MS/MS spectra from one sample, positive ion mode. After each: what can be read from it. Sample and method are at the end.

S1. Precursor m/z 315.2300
>50%: 86.0965 [C5H12N+] 157.1335 [C8H17N2O+ loss of C8H14O3] 201.1233 [C9H17N2O3+ loss of C7H14O] 315.2283 [precursor] | 15-50%: 70.0654 [C4H8N+] 72.0811 [C4H10N+] 84.0809 [C5H10N+] 130.0863 [C6H12NO2+ loss of C10H19NO2] 155.1179 [C8H15N2O+ loss of C8H16O3] 185.1286 [C9H17N2O2+ loss of C7H14O2] | 4-15%: 113.1072 [C6H13N2+] 116.0708 [C5H10NO2+ loss of C11H21NO2] 128.0705 [C6H10NO2+ loss of C10H21NO2] 132.1019 [C6H14NO2+ loss of C10H17NO2] 142.0864 [C7H12NO2+ loss of C9H19NO2] 156.1025 [C8H14NO2+ loss of C8H17NO2] 184.0972 [C9H14NO3+ loss of C7H17NO] 189.1238 [C8H17N2O3+ loss of C8H14O] 202.1262 203.1397 [C9H19N2O3+ loss of C7H12O] 210.1854 [C13H24NO+ loss of C3H7NO3] 297.2175 [C16H29N2O3+ loss of H2O]
Best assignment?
Ion C16H31N2O4+, likely [M+H]+ of C16H30N2O4; structure open. Estimated probability 0.77. Observed at 138 s.

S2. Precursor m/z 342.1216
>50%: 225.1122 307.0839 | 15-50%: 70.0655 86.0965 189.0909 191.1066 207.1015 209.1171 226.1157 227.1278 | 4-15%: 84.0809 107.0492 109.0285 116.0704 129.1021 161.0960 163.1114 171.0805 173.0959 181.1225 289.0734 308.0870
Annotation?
Best ion formula, uncertain: C12H24NO8S+. Some main peaks are unassigned, so the spectrum may be mixed. Observed at 135 s.

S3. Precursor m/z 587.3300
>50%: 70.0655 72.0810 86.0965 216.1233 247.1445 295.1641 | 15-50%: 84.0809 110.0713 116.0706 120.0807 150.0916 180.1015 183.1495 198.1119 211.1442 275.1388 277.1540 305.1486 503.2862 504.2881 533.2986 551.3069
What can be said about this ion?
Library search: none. No formula scored well. Mass differences fit 2 H2O to 551.3069, 3 H2O to 533.2986. Fragments with one fitting formula: 120.0807 C8H10N+, 116.0706 C5H10NO2+, 86.0965 C5H12N+, 84.0809 C5H10N+, 72.0810 C4H10N+, 70.0655 C4H8N+. Commonly read as 120.0807 (phenylalanine immonium), 86.0965 (leucine or isoleucine immonium), 84.0809 (lysine or pipecolate immonium), though other structures fit. Observed at 133 s.

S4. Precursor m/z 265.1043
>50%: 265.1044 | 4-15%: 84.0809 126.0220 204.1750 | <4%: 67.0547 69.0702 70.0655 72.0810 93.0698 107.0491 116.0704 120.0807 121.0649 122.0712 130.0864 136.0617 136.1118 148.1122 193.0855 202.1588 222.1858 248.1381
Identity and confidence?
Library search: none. No formula scored well. Mass differences fit C5H7NO3 to 136.0617. Fragments with one fitting formula: 120.0807 C8H10N+, 116.0704 C5H10NO2+, 93.0698 C7H9+, 84.0809 C5H10N+, 72.0810 C4H10N+, 70.0655 C4H8N+, 69.0702 C5H9+, 67.0547 C5H7+. Commonly read as 120.0807 (phenylalanine immonium), 84.0809 (lysine or pipecolate immonium), 70.0655 (proline immonium), though other structures fit. Observed at 138 s.

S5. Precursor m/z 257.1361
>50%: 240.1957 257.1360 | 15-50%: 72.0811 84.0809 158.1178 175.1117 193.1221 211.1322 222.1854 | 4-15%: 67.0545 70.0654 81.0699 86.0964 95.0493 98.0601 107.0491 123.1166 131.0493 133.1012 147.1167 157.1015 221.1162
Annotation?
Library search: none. No formula scored well. Mass differences fit CH2O2 to 211.1322. Fragments with one fitting formula: 157.1015 C12H13+, 147.1167 C11H15+, 133.1012 C10H13+, 123.1166 C9H15+, 86.0964 C5H12N+, 84.0809 C5H10N+, 81.0699 C6H9+, 72.0811 C4H10N+, 70.0654 C4H8N+, 67.0545 C5H7+. Commonly read as 84.0809 (lysine or pipecolate immonium), 70.0654 (proline immonium), though other structures fit. Observed at 133 s.

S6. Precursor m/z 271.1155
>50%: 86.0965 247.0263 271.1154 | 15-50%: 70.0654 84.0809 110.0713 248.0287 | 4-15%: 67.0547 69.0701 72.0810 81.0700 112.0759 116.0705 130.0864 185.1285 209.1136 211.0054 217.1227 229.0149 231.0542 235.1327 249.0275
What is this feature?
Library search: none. No formula scored well. Fragments with one fitting formula: 116.0705 C5H10NO2+, 86.0965 C5H12N+, 84.0809 C5H10N+, 81.0700 C6H9+, 72.0810 C4H10N+, 70.0654 C4H8N+, 69.0701 C5H9+, 67.0547 C5H7+. Commonly read as 86.0965 (leucine or isoleucine immonium), 84.0809 (lysine or pipecolate immonium), 70.0654 (proline immonium), though other structures fit. Observed at 136 s.

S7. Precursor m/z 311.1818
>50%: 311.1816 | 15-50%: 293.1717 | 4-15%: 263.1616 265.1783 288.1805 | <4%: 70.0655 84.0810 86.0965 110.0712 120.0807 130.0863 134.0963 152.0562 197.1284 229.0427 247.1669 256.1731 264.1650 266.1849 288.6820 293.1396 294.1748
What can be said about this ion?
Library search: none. No formula scored well. Mass differences fit H2O to 293.1717, CH2O2 to 265.1783, CH2O2 + H2O to 247.1669. Fragments with one fitting formula: 134.0963 C9H12N+, 120.0807 C8H10N+, 86.0965 C5H12N+, 84.0810 C5H10N+, 70.0655 C4H8N+. Observed at 129 s.

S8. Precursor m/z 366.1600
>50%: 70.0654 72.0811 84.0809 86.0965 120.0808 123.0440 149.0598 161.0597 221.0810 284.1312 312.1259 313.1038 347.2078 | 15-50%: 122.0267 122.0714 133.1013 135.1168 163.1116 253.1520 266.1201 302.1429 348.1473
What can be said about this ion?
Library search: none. Candidate ion formulas, none certain: C15H28NO7S+ (90% of fragment height). Mass differences fit CH2O2 + H2O to 302.1429. Fragments with one fitting formula: 135.1168 C10H15+, 133.1013 C10H13+, 120.0808 C8H10N+, 86.0965 C5H12N+, 84.0809 C5H10N+, 72.0811 C4H10N+, 70.0654 C4H8N+. Commonly read as 120.0808 (phenylalanine immonium), 86.0965 (leucine or isoleucine immonium), 84.0809 (lysine or pipecolate immonium), though other structures fit. Observed at 138 s.

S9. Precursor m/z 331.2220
>50%: 173.1285 [C8H17N2O2+ loss of C8H14O3] 271.2012 [C14H27N2O3+ loss of C2H4O2] | 15-50%: 84.0809 [C5H10N+] 86.0965 [C5H12N+] 166.1590 [C11H20N+ loss of C5H11NO5] 201.1232 [C9H17N2O3+ loss of C7H14O2] 272.2054 331.2226 [precursor] | 4-15%: 60.0448 [C2H6NO+] 70.0654 [C4H8N+] 72.0810 [C4H10N+] 87.0555 [C3H7N2O+] 120.0810 [C8H10N+] 123.0440 [C7H7O2+] 128.1073 [C7H14NO+] 130.0863 [C6H12NO2+] 132.1021 [C6H14NO2+ loss of C10H17NO3] 140.0705 [C7H10NO2+ loss of C9H21NO3] 149.0595 [C9H9O2+ loss of C7H22N2O3] 190.0500 229.1911 [C12H25N2O2+ loss of C4H6O3] 268.0968
What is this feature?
Best ion formula, uncertain: C16H31N2O5+. Likely class: Carboxylic acids and derivatives. Estimated probability 0.69. Observed at 130 s.

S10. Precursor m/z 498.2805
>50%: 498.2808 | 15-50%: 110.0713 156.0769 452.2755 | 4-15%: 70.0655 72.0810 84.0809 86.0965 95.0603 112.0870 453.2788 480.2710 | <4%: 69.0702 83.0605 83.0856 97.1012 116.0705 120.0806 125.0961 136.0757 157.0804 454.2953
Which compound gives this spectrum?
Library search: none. Candidate ion formulas, none certain: C24H40N3O8+ (89% of fragment height); C28H40N3O3S+ (97% of fragment height). The first would be C24H39N3O8 as [M+H]+. Assuming C24H40N3O8+: main product ions: 480.2710 C24H38N3O7+, 452.2755 C23H38N3O6+, 156.0769 C6H10N3O2+, 136.0757 C8H10NO+, 125.0961 C8H13O+, 120.0806 C8H10N+, 116.0705 C5H10NO2+, 112.0870 C5H10N3+, 110.0713 C5H8N3+, 97.1012 C7H13+, 95.0603 C5H7N2+, 86.0965 C5H12N+, 84.0809 C5H10N+, 83.0856 C6H11+, 83.0605 C4H7N2+, 72.0810 C4H10N+, 70.0655 C4H8N+, 69.0702 C5H9+. Mass differences fit H2O to 480.2710, CH2O2 to 452.2755. Observed at 138 s.

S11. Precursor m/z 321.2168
>50%: 321.2169 [precursor] | 15-50%: 84.0809 [C5H10N+] 130.0862 [C6H12NO2+ loss of C12H17NO] 150.1277 [C10H16N+ loss of C8H13NO3] | 4-15%: 70.0654 [C4H8N+] 86.0965 [C5H12N+] 126.0912 [C7H12NO+ loss of C11H17NO2] 136.0757 [C8H10NO+ loss of C10H19NO2] 172.0971 [C8H14NO3+ loss of C10H15N] 240.1050 258.1154 259.0996 286.1097 | <4%: 60.0448 [C2H6NO+] 85.0648 [C5H9O+] 97.0106 109.1012 [C8H13+] 116.0706 [C5H10NO2+] 132.0113 137.0963 [C9H13O+ loss of C9H16N2O2] 212.1101 213.0942
What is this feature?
Best ion formula, uncertain: C18H29N2O3+. This scan alone may not settle the call. Estimated probability 0.72. Observed at 132 s.

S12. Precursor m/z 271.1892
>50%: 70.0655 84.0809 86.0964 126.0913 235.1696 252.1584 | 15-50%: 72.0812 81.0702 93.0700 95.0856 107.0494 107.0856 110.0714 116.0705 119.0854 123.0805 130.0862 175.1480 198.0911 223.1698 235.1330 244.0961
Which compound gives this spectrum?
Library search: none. No formula scored well. Mass differences fit 2 H2O to 235.1696. Fragments with one fitting formula: 107.0856 C8H11+, 95.0856 C7H11+, 93.0700 C7H9+, 86.0964 C5H12N+, 84.0809 C5H10N+, 81.0702 C6H9+, 72.0812 C4H10N+, 70.0655 C4H8N+. Commonly read as 86.0964 (leucine or isoleucine immonium), 84.0809 (lysine or pipecolate immonium), 70.0655 (proline immonium), though other structures fit. Observed at 132 s.

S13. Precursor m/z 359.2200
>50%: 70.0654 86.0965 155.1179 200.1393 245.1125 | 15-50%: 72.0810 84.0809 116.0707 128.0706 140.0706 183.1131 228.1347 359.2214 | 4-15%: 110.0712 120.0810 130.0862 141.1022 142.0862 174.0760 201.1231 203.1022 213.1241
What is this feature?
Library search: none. Candidate ion formulas, none certain: C17H31N2O6+ (97% of fragment height). Fragments with one fitting formula: 120.0810 C8H10N+, 116.0707 C5H10NO2+, 86.0965 C5H12N+, 84.0809 C5H10N+, 72.0810 C4H10N+, 70.0654 C4H8N+. Commonly read as 86.0965 (leucine or isoleucine immonium), 84.0809 (lysine or pipecolate immonium), 70.0654 (proline immonium), though other structures fit. Observed at 131 s.

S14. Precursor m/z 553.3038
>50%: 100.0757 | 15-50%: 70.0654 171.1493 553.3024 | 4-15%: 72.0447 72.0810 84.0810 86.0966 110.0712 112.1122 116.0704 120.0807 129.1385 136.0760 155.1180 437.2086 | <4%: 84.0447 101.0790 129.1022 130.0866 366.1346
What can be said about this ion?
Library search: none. No formula scored well. Fragments with one fitting formula: 129.1385 C7H17N2+, 120.0807 C8H10N+, 116.0704 C5H10NO2+, 86.0966 C5H12N+, 84.0810 C5H10N+, 72.0810 C4H10N+, 70.0654 C4H8N+. Commonly read as 70.0654 (proline immonium), though other structures fit. Observed at 132 s.

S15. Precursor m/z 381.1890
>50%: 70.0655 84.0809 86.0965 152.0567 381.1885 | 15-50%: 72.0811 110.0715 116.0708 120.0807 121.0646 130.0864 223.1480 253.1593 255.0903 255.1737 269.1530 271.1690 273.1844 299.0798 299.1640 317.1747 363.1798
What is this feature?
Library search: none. Candidate ion formulas, none certain: C21H25N4O3+ (96% of fragment height). Mass differences fit H2O to 363.1798, CH2O2 + H2O to 317.1747. Fragments with one fitting formula: 120.0807 C8H10N+, 116.0708 C5H10NO2+, 86.0965 C5H12N+, 84.0809 C5H10N+, 72.0811 C4H10N+, 70.0655 C4H8N+. Commonly read as 120.0807 (phenylalanine immonium), 86.0965 (leucine or isoleucine immonium), 84.0809 (lysine or pipecolate immonium), though other structures fit. Observed at 134 s.

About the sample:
Organism or sample type: Mus musculus
MS platform: Q Exactive
Preparation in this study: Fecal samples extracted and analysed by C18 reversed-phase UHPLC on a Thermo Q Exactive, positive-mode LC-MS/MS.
Strain: C57BL/6N
Time: before sleep disruption
Method: C18 RP UHPLC, Q Exactive, positive mode
Medium: regular chow diet
Latitude and longitude as deposited: 42.06 N, 87.67 W
Material: feces
Treatment: control (no sleep disruption)
Project: ONR MouseStudy
